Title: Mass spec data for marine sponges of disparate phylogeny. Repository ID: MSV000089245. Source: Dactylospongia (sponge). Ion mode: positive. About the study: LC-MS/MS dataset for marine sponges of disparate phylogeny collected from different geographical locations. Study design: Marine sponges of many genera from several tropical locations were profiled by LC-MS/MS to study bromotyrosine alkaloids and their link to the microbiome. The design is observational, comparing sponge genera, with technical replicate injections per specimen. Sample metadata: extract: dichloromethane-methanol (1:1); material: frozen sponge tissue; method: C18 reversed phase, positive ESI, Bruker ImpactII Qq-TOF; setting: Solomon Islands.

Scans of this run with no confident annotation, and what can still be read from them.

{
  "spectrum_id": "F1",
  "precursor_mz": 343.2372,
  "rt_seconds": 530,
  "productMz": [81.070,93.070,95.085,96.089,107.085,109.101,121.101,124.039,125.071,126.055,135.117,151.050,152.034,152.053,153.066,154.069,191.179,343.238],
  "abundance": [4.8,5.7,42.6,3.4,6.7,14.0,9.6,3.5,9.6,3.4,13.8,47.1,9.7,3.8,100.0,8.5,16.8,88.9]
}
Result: Ion C21H31N2O2+, likely [M+H]+ of C21H30N2O2; structure open. Estimated probability 0.74.
Possible structures for C21H30N2O2 [M+H]+ (probability): 46% C=C1CCCC2C1(C)CCC(C)C2(C)CC1=C(N)C(=O)C=C(N)C1=O; 54% something else
Annotated peaks: 81.070 C6H9+; 93.070 C7H9+; 95.085 C7H11+; 107.085 C8H11+; 109.101 C8H13+; 125.071 C6H9N2O+; 151.050 C7H7N2O2+ (loss of C14H24); 153.066 C7H9N2O2+ (loss of C14H22); 343.238 precursor

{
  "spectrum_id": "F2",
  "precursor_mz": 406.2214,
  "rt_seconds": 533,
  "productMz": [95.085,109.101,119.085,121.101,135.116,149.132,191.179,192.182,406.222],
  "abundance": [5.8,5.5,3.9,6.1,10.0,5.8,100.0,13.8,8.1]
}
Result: Tentative composition C22H32NO6+. Estimated probability 0.51.
Annotated peaks: 95.085 C7H11+; 109.101 C8H13+; 149.132 C11H17+; 406.222 precursor

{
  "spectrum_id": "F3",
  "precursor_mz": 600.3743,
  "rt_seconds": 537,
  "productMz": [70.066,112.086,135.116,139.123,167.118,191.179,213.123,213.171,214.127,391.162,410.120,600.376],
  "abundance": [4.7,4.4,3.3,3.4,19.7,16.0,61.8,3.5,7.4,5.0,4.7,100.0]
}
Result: Low-mass fragments fit 139.123 C8H15N2+, 70.066 C4H8N+.

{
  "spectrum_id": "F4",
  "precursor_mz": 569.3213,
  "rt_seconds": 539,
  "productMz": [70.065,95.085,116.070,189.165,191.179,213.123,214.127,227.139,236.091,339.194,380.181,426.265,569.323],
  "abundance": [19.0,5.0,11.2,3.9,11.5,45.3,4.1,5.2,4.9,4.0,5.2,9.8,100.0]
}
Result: Ion C32H45N2O7+, likely [M+H]+ of C32H44N2O7; structure open. Estimated probability 0.73.
Annotated peaks: 70.065 C4H8N+; 95.085 C7H11+; 116.070 C5H10NO2+; 189.165 C14H21+; 213.123 C10H17N2O3+; 227.139 C11H19N2O3+; 236.091 C12H14NO4+; 339.194 C22H27O3+; 426.265 C26H36NO4+ (loss of C6H9NO3); 569.323 precursor

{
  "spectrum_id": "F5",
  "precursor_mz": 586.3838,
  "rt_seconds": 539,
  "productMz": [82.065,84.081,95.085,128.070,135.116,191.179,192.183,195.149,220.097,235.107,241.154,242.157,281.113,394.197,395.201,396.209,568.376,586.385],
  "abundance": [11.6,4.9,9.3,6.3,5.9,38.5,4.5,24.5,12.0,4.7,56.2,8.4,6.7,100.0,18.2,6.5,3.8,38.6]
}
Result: Low-mass fragments fit 95.085 C7H11+, 82.065 C5H8N+.

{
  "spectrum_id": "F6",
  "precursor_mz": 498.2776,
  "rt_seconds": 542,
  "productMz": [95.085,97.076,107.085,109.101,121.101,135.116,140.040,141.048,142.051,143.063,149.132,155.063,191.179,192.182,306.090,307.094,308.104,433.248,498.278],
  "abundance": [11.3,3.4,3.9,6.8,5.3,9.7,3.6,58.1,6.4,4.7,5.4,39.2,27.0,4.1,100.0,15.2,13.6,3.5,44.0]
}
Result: Low-mass fragments fit 109.101 C8H13+, 95.085 C7H11+.

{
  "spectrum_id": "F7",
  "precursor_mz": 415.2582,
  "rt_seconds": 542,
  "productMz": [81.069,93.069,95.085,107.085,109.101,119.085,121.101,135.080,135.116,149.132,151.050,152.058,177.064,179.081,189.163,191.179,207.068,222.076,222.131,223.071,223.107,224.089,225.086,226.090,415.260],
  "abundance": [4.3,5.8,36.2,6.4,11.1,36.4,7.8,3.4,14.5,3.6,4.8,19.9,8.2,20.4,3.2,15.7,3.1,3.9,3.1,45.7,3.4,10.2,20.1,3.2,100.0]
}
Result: Low-mass fragments fit 149.132 C11H17+, 119.085 C9H11+, 109.101 C8H13+, 107.085 C8H11+, 95.085 C7H11+, 93.069 C7H9+, 81.069 C6H9+. Ranked ion formulas (unconfirmed): C24H35N2O4+ (score 0.22, explains 95%).

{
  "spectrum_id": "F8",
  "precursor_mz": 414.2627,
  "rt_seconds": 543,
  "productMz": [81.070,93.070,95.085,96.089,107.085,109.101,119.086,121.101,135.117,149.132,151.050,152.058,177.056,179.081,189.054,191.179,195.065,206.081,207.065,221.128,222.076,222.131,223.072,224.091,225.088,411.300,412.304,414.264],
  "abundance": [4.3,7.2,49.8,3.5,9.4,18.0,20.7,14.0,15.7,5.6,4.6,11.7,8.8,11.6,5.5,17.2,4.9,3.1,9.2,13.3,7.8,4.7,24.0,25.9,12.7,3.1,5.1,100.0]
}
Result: Tentative composition C25H36NO4+. Estimated probability 0.65.
Annotated peaks: 81.070 C6H9+; 93.070 C7H9+; 95.085 C7H11+; 107.085 C8H11+; 109.101 C8H13+; 119.086 C9H11+; 149.132 C11H17+; 177.056 C10H9O3+; 189.054 C11H9O3+; 195.065 C10H11O4+; 206.081 C11H12NO3+; 207.065 C11H11O4+; 222.076 C11H12NO4+ (loss of C14H24); 224.091 C11H14NO4+ (loss of C14H22); 414.264 precursor

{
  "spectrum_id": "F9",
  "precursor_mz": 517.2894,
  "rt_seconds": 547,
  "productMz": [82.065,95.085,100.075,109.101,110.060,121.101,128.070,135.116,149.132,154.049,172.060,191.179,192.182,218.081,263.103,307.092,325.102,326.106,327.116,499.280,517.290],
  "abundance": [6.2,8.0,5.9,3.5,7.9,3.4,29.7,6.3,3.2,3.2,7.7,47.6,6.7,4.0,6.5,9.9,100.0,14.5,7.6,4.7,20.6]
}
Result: Tentative composition C28H41N2O7+. Estimated probability 0.65.
Annotated peaks: 82.065 C5H8N+; 95.085 C7H11+; 100.075 C5H10NO+; 110.060 C6H8NO+; 128.070 C6H10NO2+; 172.060 C7H10NO4+; 263.103 C13H15N2O4+; 307.092 C14H15N2O6+; 325.102 C14H17N2O7+ (loss of C14H24); 327.116 C14H19N2O7+ (loss of C14H22); 499.280 C28H39N2O6+ (loss of H2O); 517.290 precursor

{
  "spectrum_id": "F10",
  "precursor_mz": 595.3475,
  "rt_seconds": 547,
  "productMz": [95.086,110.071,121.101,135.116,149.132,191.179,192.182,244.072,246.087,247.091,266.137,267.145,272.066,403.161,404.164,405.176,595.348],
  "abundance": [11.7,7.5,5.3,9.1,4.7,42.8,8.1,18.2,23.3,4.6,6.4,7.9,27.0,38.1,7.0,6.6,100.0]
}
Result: Low-mass fragments fit 149.132 C11H17+, 95.086 C7H11+.

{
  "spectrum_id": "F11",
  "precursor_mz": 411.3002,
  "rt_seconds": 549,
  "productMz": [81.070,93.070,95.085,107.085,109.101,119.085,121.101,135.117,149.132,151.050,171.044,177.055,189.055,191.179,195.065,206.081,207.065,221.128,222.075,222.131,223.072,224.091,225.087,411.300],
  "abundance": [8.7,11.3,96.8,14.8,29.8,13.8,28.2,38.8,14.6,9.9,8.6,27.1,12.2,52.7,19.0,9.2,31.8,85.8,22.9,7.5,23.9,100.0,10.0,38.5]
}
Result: Low-mass fragments fit 149.132 C11H17+, 119.085 C9H11+, 109.101 C8H13+, 95.085 C7H11+, 93.070 C7H9+, 81.070 C6H9+.

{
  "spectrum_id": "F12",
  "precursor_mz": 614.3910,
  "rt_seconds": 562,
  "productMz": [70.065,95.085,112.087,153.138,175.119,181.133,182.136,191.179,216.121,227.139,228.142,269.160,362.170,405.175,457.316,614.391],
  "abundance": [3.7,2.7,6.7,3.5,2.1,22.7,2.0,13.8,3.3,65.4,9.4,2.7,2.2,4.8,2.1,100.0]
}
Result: Low-mass fragments fit 153.138 C9H17N2+, 70.065 C4H8N+.

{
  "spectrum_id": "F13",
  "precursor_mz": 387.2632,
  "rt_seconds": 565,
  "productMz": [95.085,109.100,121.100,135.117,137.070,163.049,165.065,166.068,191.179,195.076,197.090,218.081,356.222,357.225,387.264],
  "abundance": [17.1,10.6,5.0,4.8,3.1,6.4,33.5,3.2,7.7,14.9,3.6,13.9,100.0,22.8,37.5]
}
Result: Ion C23H35N2O3+, likely [M+H]+ of C23H34N2O3; structure open. Estimated probability 0.88.
Annotated peaks: 95.085 C7H11+; 109.100 C8H13+; 163.049 C8H7N2O2+; 165.065 C8H9N2O2+; 195.076 C9H11N2O3+ (loss of C14H24); 218.081 C12H12NO3+ (loss of C11H23N); 356.222 C22H30NO3+ (loss of CH5N); 387.264 precursor

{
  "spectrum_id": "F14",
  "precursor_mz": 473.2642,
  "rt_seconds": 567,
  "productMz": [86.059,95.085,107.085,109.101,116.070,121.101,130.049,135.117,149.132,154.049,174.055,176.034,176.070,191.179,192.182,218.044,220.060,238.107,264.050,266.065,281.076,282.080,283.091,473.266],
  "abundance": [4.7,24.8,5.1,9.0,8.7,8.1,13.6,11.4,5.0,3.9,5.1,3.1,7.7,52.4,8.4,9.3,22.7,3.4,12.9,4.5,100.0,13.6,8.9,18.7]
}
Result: Ion C26H37N2O6+, likely [M+H]+ of C26H36N2O6; structure open. Estimated probability 0.78.
Annotated peaks: 86.059 C4H8NO+; 95.085 C7H11+; 107.085 C8H11+; 109.101 C8H13+; 116.070 C5H10NO2+; 130.049 C5H8NO3+; 149.132 C11H17+; 174.055 C10H8NO2+; 176.070 C10H10NO2+; 218.044 C11H8NO4+; 220.060 C11H10NO4+; 264.050 C12H10NO6+; 266.065 C12H12NO6+; 281.076 C12H13N2O6+ (loss of C14H24); 283.091 C12H15N2O6+ (loss of C14H22); 473.266 precursor

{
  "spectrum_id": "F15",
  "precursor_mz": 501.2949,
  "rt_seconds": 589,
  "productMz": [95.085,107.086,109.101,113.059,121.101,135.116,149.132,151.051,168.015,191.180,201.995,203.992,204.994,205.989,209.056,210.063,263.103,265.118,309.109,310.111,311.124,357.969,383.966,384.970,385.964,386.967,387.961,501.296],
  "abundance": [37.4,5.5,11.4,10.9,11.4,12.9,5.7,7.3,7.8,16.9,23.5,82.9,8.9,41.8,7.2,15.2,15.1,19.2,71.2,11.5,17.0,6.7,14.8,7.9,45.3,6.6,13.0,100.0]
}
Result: Tentative composition C24H47NaO7P+. This ion alone may not settle the call.

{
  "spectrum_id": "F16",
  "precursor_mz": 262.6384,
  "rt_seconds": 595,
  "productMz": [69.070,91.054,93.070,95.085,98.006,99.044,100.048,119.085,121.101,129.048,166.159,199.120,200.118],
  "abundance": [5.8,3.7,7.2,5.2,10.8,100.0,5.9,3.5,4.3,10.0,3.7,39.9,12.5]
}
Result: Unassigned.

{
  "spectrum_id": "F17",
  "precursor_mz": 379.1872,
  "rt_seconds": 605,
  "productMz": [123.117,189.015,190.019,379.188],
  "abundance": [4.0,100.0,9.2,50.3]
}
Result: Tentative composition C22H28NaO4+. Estimated probability 0.57.
Annotated peaks: 189.015 C8H6NaO4+ (loss of C14H22); 379.188 precursor

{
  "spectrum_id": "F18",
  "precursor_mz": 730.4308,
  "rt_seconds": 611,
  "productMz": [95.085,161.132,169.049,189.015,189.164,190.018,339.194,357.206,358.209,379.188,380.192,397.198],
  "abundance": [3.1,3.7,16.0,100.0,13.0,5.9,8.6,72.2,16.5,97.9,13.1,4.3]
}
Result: Tentative composition C44H60NO8+. This ion alone may not settle the call. Estimated probability 0.86.
Annotated peaks: 169.049 C8H9O4+; 189.164 C14H21+; 339.194 C22H27O3+; 357.206 C22H29O4+; 379.188 C24H27O4+

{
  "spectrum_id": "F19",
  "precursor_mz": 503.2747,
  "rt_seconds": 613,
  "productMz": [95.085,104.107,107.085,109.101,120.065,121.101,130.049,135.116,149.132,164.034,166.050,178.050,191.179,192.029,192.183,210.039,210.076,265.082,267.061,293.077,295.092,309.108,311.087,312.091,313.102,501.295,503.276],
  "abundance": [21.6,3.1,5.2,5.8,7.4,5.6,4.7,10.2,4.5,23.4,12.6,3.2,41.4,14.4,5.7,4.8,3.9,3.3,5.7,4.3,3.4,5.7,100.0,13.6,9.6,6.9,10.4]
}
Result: Ion C27H39N2O7+, likely [M+H]+ of C27H38N2O7; structure open. Likely class: Prenol lipids. Estimated probability 0.84.
Annotated peaks: 95.085 C7H11+; 107.085 C8H11+; 109.101 C8H13+; 120.065 C4H10NO3+; 130.049 C5H8NO3+; 149.132 C11H17+; 164.034 C8H6NO3+; 166.050 C8H8NO3+; 192.029 C9H6NO4+; 210.039 C9H8NO5+; 267.061 C11H11N2O6+; 293.077 C13H13N2O6+; 309.108 C14H17N2O6+ (loss of C13H22O); 311.087 C13H15N2O7+ (loss of C14H24); 313.102 C13H17N2O7+ (loss of C14H22); 503.276 precursor
